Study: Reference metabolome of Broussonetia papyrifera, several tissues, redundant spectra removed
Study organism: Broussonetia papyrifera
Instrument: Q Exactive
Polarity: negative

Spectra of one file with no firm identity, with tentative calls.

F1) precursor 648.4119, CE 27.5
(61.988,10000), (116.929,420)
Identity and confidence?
Tentative composition C36H58NO9-.

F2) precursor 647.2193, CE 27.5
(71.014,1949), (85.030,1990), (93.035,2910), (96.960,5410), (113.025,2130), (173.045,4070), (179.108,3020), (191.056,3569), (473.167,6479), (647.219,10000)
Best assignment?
Ion C28H39O17-, likely [M-H]- of C28H40O17; structure open.
Peak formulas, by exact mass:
- 71.014 C3H3O2-
- 85.030 C4H5O2-
- 93.035 C6H5O-
- 113.025 C5H5O3-
- 173.045 C7H9O5-
- 179.108 C11H15O2-
- 191.056 C7H11O6-
- 473.167 C21H29O12-
- 647.219 precursor

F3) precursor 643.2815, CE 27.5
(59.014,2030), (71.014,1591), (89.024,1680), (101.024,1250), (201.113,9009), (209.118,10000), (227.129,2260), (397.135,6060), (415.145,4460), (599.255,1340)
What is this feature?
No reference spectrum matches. No confident formula. Low-mass fragments fit 101.024 C4H5O3-, 89.024 C3H5O3-, 71.014 C3H3O2-, 59.014 C2H3O2-.

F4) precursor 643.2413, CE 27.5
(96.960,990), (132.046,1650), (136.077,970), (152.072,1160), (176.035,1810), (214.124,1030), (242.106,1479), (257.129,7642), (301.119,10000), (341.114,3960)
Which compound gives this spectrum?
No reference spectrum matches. No confident formula. Low-mass fragments fit 152.072 C8H10NO2-, 136.077 C8H10NO-.

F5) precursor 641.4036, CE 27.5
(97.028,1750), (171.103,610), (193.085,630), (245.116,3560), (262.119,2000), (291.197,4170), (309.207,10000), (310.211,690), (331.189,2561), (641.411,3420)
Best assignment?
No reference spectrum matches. No confident formula. Low-mass fragments fit 171.103 C9H15O3-.

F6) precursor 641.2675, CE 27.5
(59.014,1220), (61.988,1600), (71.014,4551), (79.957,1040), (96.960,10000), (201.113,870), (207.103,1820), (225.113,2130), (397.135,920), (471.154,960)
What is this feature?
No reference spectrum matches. No confident formula. Low-mass fragments fit 71.014 C3H3O2-, 59.014 C2H3O2-.

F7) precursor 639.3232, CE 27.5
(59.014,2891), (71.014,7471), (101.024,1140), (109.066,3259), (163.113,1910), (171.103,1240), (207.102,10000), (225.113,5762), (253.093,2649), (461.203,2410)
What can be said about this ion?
Tentative composition C29H51O15-.
Peak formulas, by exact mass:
- 59.014 C2H3O2-
- 71.014 C3H3O2-
- 101.024 C4H5O3-
- 109.066 C7H9O-
- 163.113 C11H15O-
- 171.103 C9H15O3-
- 207.102 C12H15O3-
- 225.113 C12H17O4-
- 253.093 C9H17O8-
- 461.203 C21H33O11-

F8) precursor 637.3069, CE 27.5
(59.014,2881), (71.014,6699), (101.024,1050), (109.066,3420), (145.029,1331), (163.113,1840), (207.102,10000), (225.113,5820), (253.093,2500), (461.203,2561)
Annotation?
Ion C29H49O15-, likely [M-H]- of C29H50O15; structure open.
Peak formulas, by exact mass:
- 59.014 C2H3O2-
- 71.014 C3H3O2-
- 101.024 C4H5O3-
- 109.066 C7H9O-
- 145.029 C9H5O2-
- 163.113 C11H15O-
- 207.102 C12H15O3-
- 225.113 C12H17O4-
- 253.093 C9H17O8-
- 461.203 C21H33O11-

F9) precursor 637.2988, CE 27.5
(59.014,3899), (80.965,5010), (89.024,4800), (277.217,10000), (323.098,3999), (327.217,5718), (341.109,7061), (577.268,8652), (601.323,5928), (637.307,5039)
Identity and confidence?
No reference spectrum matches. No confident formula. Mass differences fit HCl to 601.323. Low-mass fragments fit 89.024 C3H5O3-, 59.014 C2H3O2-.

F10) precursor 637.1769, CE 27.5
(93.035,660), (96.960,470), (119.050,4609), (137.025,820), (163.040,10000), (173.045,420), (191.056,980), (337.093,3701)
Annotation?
Ion C29H33O16-, likely [M-H]- of C29H34O16; structure open.
Peak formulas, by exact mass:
- 93.035 C6H5O-
- 119.050 C8H7O-
- 137.025 C7H5O3-
- 163.040 C9H7O3-
- 173.045 C7H9O5-
- 191.056 C7H11O6-

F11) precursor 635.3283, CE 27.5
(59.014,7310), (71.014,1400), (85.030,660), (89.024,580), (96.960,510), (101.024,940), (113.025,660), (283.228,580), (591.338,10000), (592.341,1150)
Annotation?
Ion C30H51O14-, likely [M-H]- of C30H52O14; structure open.

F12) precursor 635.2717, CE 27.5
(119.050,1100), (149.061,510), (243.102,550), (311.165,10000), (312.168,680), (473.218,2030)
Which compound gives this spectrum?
Ion C32H43O13-, likely [M-H]- of C32H44O13; structure open.

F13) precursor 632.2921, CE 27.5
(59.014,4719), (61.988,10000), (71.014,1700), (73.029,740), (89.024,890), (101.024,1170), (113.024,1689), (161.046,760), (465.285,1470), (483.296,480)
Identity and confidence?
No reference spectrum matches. No confident formula. Low-mass fragments fit 113.024 C5H5O3-, 101.024 C4H5O3-, 89.024 C3H5O3-, 73.029 C3H5O2-, 71.014 C3H3O2-, 59.014 C2H3O2-.

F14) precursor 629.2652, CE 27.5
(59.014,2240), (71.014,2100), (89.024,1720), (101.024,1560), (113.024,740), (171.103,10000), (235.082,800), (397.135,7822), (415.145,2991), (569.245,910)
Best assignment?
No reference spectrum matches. No confident formula. Low-mass fragments fit 113.024 C5H5O3-, 101.024 C4H5O3-, 89.024 C3H5O3-, 71.014 C3H3O2-, 59.014 C2H3O2-.

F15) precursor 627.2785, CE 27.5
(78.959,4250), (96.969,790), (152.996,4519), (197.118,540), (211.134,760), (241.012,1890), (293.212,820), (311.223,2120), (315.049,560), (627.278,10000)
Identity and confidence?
Tentatively the lipid LPI 18:2;O2 (C27H49O14P, [M-H]-).
Peak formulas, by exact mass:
- 78.959 O3P-
- 96.969 H2O4P-
- 152.996 C3H6O5P-
- 197.118 C11H17O3-
- 211.134 C12H19O3-
- 241.012 C6H10O8P-
- 315.049 C9H16O10P-
- 627.278 precursor
